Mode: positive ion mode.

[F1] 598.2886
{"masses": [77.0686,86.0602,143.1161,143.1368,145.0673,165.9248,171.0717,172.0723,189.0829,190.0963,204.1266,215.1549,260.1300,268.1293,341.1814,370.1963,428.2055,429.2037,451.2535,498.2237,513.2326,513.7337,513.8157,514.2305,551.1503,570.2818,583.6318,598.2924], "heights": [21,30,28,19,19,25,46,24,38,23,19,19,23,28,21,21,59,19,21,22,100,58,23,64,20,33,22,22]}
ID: By mass alone: 86.0602 C4H8NO+. Retention 2.8 min.

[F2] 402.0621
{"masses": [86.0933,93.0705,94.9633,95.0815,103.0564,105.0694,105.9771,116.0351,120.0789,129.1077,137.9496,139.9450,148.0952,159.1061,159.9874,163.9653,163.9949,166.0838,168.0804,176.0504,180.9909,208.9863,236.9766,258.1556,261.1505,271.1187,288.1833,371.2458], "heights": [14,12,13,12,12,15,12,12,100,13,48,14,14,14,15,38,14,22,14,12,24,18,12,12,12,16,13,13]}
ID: By mass alone: 148.0952 C6H14NO3+, 105.0694 C8H9+, 93.0705 C7H9+. Retention 3.6 min.

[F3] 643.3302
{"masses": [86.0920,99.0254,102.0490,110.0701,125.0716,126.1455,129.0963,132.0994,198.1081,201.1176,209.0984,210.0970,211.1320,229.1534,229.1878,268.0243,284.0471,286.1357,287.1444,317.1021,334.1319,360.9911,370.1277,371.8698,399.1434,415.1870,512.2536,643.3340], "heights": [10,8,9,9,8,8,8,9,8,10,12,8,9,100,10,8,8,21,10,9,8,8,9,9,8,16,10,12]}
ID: C28H47N6O11+; most likely C28H46N6O11 as [M+H]+. No structure assigned. This scan alone may not settle the call. Retention 3.3 min.
Peaks:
m/z 110.0701 C5H8N3+
m/z 125.0716 C6H9N2O+
m/z 198.1081 C5H16N3O5+
m/z 211.1320 C12H19O3+
m/z 229.1534 C11H21N2O3+
m/z 286.1357 C7H20N5O7+
m/z 399.1434 C11H23N6O10+
m/z 512.2536 C19H38N5O11+ (loss of C9H9N)
m/z 643.3340 precursor

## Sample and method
Study organism: Homo sapiens
Instrument: maXis
Preparation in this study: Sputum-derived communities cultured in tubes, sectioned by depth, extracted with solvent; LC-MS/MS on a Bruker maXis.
Material: sputum culture section
Dataset: 3D WinCF Tubes
